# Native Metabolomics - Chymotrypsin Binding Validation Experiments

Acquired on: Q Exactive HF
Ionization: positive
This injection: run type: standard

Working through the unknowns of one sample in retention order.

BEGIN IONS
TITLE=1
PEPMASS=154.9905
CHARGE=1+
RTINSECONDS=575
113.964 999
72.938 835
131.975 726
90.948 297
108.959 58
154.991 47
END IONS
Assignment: Likely inorganic or metal-containing ion. (p = 0.80)

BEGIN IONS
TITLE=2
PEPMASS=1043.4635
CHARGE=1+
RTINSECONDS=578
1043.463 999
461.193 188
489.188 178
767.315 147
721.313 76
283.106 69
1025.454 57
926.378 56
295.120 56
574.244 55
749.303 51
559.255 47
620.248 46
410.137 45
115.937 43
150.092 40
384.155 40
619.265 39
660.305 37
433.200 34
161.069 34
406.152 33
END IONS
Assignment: Mass differences fit H2O to 1025.454. By mass alone: 150.092 C9H12NO+.

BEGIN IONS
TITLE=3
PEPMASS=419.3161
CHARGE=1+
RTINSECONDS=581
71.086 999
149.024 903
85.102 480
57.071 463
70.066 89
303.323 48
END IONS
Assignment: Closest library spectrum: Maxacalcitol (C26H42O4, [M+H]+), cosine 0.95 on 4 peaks; too weak to name it. Tentative formulas, best first: C26H43O4+, score 0.91. Top candidate: [M+H]+ of C26H42O4. Under C26H43O4+: main product ions: 149.024 C8H5O3+, 85.102 C6H13+, 71.086 C5H11+, 57.071 C4H9+.

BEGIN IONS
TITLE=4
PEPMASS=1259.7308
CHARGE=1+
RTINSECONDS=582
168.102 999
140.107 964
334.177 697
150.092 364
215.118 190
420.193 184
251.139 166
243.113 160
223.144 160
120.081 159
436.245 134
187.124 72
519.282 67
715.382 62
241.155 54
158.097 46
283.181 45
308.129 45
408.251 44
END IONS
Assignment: By mass alone: 150.092 C9H12NO+, 140.107 C8H14NO+, 120.081 C8H10N+. Often a marker: 120.081 (phenylalanine immonium); isomers are possible.

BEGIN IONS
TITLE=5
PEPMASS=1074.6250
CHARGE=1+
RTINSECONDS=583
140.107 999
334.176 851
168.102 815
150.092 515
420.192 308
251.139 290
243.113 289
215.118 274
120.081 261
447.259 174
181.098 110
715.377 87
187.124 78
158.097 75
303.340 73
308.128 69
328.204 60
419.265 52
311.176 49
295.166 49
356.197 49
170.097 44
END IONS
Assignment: By mass alone: 158.097 C11H12N+, 150.092 C9H12NO+, 140.107 C8H14NO+, 120.081 C8H10N+. Often a marker: 120.081 (phenylalanine immonium); isomers are possible.

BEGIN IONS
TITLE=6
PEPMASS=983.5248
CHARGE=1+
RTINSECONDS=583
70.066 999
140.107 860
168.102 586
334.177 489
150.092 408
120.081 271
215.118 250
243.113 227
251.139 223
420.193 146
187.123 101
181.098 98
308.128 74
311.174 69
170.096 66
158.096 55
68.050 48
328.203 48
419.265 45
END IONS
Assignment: By mass alone: 150.092 C9H12NO+, 140.107 C8H14NO+, 120.081 C8H10N+, 70.066 C4H8N+. Often a marker: 120.081 (phenylalanine immonium), 70.066 (proline immonium); isomers are possible.

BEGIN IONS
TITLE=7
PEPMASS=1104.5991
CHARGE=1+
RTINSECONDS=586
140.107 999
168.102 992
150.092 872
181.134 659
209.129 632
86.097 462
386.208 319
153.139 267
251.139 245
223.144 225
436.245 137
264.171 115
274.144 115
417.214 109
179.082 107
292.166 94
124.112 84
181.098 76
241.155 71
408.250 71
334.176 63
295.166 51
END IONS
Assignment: Tentative composition C56H82N9O14+. (p = 0.57).
Assigned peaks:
  417.214: C20H33O9+
  386.208: C19H26N6O3+•
  295.166: C15H23N2O4+
  274.144: C16H20NO3+
  251.139: C13H19N2O3+
  241.155: C12H21N2O3+
  223.144: C12H19N2O2+
  209.129: C11H17N2O2+
  181.134: C10H17N2O+
  181.098: C9H13N2O2+
  179.082: C9H11N2O2+
  168.102: C9H14NO2+
  153.139: C9H17N2+
  150.092: C9H12NO+
  140.107: C8H14NO+
  124.112: C8H14N+
  86.097: C5H12N+

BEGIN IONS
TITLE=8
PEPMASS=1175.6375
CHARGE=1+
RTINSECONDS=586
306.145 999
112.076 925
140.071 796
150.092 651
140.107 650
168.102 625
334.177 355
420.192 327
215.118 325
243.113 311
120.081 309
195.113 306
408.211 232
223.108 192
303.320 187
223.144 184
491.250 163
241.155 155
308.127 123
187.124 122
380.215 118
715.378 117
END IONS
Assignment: By mass alone: 150.092 C9H12NO+, 140.107 C8H14NO+, 140.071 C7H10NO2+, 120.081 C8H10N+, 112.076 C6H10NO+. Often a marker: 120.081 (phenylalanine immonium); isomers are possible.
